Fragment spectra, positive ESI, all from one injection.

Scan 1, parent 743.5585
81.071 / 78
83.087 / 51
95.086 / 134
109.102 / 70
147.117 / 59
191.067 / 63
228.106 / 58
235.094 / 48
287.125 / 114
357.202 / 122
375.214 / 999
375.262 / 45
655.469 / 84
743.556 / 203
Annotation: Tentative composition C47H76NaO5+. It comes off at 21.4 min.

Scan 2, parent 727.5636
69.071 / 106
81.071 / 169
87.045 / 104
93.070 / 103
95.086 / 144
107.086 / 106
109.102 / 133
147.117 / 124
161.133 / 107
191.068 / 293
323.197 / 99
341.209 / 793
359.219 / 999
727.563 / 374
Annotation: Tentative composition C47H76NaO4+. It comes off at 21.5 min.

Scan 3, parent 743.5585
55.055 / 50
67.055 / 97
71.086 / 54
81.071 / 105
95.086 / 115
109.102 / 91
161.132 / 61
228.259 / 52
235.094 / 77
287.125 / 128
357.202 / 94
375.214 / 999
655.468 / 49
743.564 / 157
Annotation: Tentative composition C47H76NaO5+. It comes off at 21.5 min.

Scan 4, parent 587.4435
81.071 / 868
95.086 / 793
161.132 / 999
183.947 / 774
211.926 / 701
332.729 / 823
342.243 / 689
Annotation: Tentative composition C33H64O6P+. This scan alone may not settle the call. It comes off at 21.5 min.

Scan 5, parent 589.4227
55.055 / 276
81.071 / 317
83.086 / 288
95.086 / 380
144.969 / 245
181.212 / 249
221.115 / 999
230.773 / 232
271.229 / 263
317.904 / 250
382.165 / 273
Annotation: Low-mass fragments fit 95.086 C7H11+, 55.055 C4H7+. It comes off at 21.6 min.

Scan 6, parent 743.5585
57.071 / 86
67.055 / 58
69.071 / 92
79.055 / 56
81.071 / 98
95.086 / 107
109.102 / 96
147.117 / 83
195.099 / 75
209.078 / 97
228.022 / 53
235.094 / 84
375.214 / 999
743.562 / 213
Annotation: Low-mass fragments fit 109.102 C8H13+, 95.086 C7H11+, 81.071 C6H9+, 67.055 C5H7+. It comes off at 21.6 min.

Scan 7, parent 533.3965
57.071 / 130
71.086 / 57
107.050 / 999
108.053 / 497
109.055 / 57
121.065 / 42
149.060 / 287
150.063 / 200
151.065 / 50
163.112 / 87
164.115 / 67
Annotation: Low-mass fragments fit 107.050 C7H7O+, 71.086 C5H11+. It comes off at 21.6 min.

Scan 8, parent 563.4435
55.055 / 370 <C4H7+>
57.071 / 999 <C4H9+>
69.071 / 360 <C5H9+>
71.086 / 400 <C5H11+>
81.071 / 482 <C6H9+>
83.086 / 371 <C6H11+>
93.931 / 279
95.086 / 310 <C7H11+>
97.102 / 284 <C7H13+>
107.049 / 507 <C7H7O+>
181.048 / 288
209.117 / 650
Annotation: Ion C36H60NaO3+, likely [M+Na]+ of C36H60O3; structure open. Class: Steroids and steroid derivatives. This scan alone may not settle the call. It comes off at 21.6 min.
Structure candidates for C36H60O3 [M+Na]+, most likely first: CC(=O)CCCCCCC(=O)OC1CCC2(C)C(=CCC3C2CCC2(C)C(C(C)CCCC(C)C)CCC32)C1, p=12%; CC(C)CCCC(C)C1CCC2C3CC=C4CC(OC(=O)CCCCCCCC=O)CCC4(C)C3CCC12C, p=11%; none of these, p=77%

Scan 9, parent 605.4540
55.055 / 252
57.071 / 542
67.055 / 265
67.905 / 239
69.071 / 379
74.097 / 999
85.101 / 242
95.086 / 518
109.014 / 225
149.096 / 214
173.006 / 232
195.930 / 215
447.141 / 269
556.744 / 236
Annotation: Low-mass fragments fit 95.086 C7H11+, 85.101 C6H13+, 69.071 C5H9+, 67.055 C5H7+. It comes off at 21.6 min.

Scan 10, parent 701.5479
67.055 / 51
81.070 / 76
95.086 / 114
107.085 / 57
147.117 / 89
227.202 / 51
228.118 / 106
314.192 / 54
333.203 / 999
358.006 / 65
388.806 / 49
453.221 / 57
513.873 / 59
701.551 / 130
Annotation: Low-mass fragments fit 147.117 C11H15+, 95.086 C7H11+, 81.070 C6H9+, 67.055 C5H7+. It comes off at 21.7 min.

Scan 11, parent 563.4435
50.062 / 400
57.071 / 719 <C4H9+>
71.086 / 526 <C5H11+>
81.070 / 668 <C6H9+>
83.087 / 525 <C6H11+>
95.086 / 894 <C7H11+>
107.049 / 526 <C7H7O+>
109.101 / 517 <C8H13+>
195.098 / 578
209.116 / 999 <C10H18NaO3+>
387.673 / 508
Annotation: Ion C36H60NaO3+, likely [M+Na]+ of C36H60O3; structure open. Class: Steroids and steroid derivatives. This scan alone may not settle the call. It comes off at 21.7 min.
Structure candidates for C36H60O3 [M+Na]+, most likely first: CC(=O)CCCCCCC(=O)OC1CCC2(C)C(=CCC3C2CCC2(C)C(C(C)CCCC(C)C)CCC32)C1, p=12%; CC(C)CCCC(C)C1CCC2C3CC=C4CC(OC(=O)CCCCCCCC=O)CCC4(C)C3CCC12C, p=11%; none of these, p=77%

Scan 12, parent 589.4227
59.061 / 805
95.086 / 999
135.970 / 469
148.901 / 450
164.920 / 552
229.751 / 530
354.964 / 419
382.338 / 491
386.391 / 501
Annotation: Tentative composition C32H62O7P+. This scan alone may not settle the call. It comes off at 21.7 min.

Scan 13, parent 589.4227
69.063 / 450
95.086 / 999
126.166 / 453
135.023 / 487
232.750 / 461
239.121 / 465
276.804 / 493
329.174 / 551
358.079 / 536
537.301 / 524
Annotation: Tentative composition C32H62O7P+. This scan alone may not settle the call. It comes off at 21.8 min.

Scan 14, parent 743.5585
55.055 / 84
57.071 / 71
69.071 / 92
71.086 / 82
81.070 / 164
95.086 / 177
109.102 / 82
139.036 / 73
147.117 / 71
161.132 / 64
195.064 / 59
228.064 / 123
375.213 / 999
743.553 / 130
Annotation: Low-mass fragments fit 109.102 C8H13+, 95.086 C7H11+, 81.070 C6H9+, 69.071 C5H9+, 57.071 C4H9+. It comes off at 21.9 min.

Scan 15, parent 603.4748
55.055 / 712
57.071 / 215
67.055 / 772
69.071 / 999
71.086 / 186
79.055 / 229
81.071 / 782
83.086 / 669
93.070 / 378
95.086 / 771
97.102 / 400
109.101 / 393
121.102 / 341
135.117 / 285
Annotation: Low-mass fragments fit 121.102 C9H13+, 109.101 C8H13+, 97.102 C7H13+, 95.086 C7H11+, 93.070 C7H9+, 83.086 C6H11+, 81.071 C6H9+, 79.055 C6H7+. It comes off at 21.9 min.

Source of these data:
Sample origin: Homo sapiens
Instrument: Q Exactive Plus
Sample metadata: material: blood plasma; clinical group: lean, no diabetes; extract: MTBE/methanol
Project: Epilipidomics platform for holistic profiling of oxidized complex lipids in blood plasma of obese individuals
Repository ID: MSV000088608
